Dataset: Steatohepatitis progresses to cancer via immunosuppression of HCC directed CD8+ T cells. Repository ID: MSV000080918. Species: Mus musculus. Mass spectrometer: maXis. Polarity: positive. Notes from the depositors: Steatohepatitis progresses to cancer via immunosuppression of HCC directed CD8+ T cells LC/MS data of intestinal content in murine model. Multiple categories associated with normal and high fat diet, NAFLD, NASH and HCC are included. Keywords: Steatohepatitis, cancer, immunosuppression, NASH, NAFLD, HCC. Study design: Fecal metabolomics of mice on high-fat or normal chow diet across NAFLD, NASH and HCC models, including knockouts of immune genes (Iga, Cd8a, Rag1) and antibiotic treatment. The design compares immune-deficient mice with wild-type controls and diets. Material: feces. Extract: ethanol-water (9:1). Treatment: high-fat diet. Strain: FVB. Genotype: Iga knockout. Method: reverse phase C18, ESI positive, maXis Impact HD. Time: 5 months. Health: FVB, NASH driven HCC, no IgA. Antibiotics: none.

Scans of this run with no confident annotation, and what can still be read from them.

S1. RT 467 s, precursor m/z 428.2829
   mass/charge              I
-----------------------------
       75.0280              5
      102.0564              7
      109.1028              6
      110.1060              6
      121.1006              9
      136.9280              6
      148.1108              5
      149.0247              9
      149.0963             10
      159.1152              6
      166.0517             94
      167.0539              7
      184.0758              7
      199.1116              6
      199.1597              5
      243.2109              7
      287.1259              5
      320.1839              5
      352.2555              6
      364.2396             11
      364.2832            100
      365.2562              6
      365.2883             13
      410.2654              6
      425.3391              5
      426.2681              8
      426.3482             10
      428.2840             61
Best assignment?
Best ion formula, uncertain: C23H42NO4S+. A better scan would help confirm this.
Peaks: 121.1006 C9H13+; 148.1108 C10H14N+; 149.0963 C10H13O+; 159.1152 C12H15+; 166.0517 C5H12NO3S+; 184.0758 C12H10NO+; 199.1116 C14H15O+; 243.2109 C18H27+; 364.2396 C22H36O2S+•; 364.2832 C22H38NO3+; 428.2840 precursor

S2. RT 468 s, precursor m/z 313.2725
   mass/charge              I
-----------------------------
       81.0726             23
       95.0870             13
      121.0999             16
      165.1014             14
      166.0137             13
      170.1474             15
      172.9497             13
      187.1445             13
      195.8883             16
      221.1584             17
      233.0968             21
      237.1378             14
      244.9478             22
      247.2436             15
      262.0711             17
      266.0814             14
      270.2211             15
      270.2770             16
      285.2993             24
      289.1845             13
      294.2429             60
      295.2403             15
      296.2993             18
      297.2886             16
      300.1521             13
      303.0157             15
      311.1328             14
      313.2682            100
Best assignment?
No formula scored well. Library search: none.

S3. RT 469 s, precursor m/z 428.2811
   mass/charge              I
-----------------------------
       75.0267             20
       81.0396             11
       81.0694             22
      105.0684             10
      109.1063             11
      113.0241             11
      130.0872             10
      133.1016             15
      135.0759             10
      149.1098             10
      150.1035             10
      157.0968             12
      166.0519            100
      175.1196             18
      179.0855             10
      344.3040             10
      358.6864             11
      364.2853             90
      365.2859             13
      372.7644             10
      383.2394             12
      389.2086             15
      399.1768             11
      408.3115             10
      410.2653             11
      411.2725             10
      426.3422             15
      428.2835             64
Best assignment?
Best ion formula, uncertain: C23H42NO4S+.

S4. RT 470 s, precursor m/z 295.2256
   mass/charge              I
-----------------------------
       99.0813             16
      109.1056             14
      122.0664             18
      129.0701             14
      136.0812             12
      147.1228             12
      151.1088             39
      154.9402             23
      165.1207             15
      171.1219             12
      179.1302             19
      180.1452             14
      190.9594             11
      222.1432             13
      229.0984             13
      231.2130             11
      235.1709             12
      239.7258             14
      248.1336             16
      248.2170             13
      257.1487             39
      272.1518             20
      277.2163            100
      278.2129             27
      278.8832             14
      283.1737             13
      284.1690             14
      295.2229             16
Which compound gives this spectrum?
Composition C18H31O3+; not identified further. Much of the strong signal is not assigned to this ion.

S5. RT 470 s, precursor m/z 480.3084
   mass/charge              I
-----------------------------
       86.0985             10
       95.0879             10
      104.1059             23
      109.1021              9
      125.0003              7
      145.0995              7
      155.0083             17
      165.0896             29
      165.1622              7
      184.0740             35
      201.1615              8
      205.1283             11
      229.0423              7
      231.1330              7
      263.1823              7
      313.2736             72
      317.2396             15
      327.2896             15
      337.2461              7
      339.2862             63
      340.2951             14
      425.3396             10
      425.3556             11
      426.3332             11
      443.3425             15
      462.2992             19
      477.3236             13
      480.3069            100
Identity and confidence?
Composition C23H47NO7P+; not identified further. A better scan would help confirm this.
Peaks: 104.1059 C5H14NO+; 145.0995 C11H13+; 165.0896 C10H13O2+; 165.1622 C12H21+; 184.0740 C12H10NO+; 313.2736 C19H37O3+; 327.2896 C20H39O3+; 339.2862 C21H39O3+; 480.3069 precursor

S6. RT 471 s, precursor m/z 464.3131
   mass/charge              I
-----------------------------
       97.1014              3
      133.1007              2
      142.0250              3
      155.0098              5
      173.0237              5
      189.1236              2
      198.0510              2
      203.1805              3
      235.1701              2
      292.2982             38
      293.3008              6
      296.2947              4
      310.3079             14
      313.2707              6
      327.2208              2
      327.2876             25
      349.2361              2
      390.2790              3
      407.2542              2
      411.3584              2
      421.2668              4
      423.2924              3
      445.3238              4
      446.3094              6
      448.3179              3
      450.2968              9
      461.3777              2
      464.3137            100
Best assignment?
Likely the lipid LPE O-18:2 (C23H46NO6P, [M+H]+). A better scan would help confirm this.
Peaks: 97.1014 C7H13+; 133.1007 C10H13+; 142.0250 C2H9NO4P+; 155.0098 C3H8O5P+; 173.0237 C6H8NO3P+•; 198.0510 C5H13NO5P+; 292.2982 C20H38N+; 296.2947 C19H38NO+; 310.3079 C20H40NO+; 313.2707 C19H37O3+; 327.2876 C20H39O3+; 407.2542 C20H40O6P+; 450.2968 C22H45NO6P+; 464.3137 precursor

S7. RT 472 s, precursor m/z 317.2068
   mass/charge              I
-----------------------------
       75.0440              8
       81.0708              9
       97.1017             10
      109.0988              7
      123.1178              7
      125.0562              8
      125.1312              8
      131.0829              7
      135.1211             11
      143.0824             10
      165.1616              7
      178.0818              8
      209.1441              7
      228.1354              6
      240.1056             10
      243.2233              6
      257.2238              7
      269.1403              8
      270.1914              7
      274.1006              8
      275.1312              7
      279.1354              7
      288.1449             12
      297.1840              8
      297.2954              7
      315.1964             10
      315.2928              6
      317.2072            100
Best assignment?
Composition C18H30NaO3+; not identified further. Another ion of the same compound would help confirm this.

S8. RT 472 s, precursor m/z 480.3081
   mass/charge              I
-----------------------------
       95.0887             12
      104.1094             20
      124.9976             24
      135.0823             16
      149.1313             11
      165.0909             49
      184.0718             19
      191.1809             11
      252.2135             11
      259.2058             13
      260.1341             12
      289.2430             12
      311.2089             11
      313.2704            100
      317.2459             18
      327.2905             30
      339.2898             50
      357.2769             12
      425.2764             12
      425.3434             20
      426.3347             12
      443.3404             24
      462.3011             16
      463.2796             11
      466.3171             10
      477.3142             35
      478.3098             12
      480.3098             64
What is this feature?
Composition C23H47NO7P+; not identified further. A better scan would help confirm this.
Peaks: 149.1313 C11H17+; 165.0909 C10H13O2+; 184.0718 C5H15NO4P+; 259.2058 C18H27O+; 311.2089 C17H29NO4+•; 313.2704 C19H37O3+; 317.2459 C21H33O2+; 339.2898 C21H39O3+; 463.2796 C23H44O7P+; 480.3098 precursor

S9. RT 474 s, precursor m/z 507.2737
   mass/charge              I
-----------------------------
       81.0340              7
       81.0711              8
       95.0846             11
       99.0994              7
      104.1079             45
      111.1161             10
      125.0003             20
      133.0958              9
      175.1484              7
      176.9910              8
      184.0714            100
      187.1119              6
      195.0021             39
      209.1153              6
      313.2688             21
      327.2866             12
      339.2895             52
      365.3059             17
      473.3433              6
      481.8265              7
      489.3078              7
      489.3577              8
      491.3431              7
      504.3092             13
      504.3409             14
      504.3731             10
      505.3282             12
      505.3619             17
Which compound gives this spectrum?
By mass alone: 133.0958 C5H13N2O2+, 111.1161 C8H15+, 95.0846 C7H11+, 81.0340 C5H5O+. No formula scored well. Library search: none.

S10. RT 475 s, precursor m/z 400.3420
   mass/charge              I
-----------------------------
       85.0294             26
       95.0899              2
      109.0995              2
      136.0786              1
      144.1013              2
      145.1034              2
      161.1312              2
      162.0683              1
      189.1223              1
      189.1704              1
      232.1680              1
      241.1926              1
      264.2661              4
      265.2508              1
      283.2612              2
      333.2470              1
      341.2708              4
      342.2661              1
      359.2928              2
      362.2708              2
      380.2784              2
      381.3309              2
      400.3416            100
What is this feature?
Best ion formula, uncertain: C23H46NO4+.

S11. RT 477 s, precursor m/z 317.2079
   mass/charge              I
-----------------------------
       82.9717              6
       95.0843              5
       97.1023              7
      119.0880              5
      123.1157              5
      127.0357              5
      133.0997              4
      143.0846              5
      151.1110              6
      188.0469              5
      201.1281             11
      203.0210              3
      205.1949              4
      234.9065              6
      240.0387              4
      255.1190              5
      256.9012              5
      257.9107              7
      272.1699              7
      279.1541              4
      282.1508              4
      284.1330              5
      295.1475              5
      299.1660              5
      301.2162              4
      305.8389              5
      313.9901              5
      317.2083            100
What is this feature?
Composition C18H30NaO3+; not identified further. Another ion of the same compound would help confirm this.

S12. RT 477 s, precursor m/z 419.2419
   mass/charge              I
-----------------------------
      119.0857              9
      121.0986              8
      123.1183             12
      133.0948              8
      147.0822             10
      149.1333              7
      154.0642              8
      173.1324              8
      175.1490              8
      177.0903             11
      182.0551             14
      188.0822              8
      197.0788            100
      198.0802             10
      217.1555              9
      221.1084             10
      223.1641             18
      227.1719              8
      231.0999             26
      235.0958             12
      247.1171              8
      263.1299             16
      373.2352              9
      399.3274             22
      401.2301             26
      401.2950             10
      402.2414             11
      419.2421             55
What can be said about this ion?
Best ion formula, uncertain: C24H35O6+. A better scan would help confirm this.
Peaks: 119.0857 C9H11+; 173.1324 C13H17+; 177.0903 C11H13O2+; 197.0788 C10H13O4+; 231.0999 C14H15O3+; 235.0958 C13H15O4+; 247.1171 C11H19O6+; 373.2352 C23H33O4+; 401.2301 C24H33O5+; 419.2421 precursor

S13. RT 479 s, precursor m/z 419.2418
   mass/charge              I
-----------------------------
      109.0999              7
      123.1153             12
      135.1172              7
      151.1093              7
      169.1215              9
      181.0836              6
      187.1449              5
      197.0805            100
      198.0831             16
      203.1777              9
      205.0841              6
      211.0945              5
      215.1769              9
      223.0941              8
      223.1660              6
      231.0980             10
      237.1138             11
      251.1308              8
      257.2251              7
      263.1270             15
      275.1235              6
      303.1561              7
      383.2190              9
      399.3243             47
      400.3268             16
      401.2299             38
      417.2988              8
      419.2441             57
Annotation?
Neutral losses: H2O to 401.2299. By mass alone: 135.1172 C10H15+, 109.0999 C8H13+. No formula scored well. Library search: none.

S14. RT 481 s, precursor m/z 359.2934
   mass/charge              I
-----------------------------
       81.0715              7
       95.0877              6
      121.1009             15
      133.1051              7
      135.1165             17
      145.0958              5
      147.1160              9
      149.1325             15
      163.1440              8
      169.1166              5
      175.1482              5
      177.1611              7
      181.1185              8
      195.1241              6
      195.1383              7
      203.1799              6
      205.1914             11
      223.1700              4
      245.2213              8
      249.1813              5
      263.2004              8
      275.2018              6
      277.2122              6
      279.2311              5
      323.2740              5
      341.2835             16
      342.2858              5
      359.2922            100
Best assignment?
Composition C24H39O2+; not identified further.

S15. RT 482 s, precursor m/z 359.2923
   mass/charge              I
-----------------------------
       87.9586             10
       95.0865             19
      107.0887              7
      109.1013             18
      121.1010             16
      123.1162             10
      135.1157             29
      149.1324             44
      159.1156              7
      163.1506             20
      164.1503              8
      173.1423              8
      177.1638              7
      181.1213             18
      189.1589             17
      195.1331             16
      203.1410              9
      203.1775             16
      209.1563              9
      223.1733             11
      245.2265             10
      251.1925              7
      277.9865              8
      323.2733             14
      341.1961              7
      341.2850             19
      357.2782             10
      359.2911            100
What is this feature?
Composition C24H39O2+; not identified further.
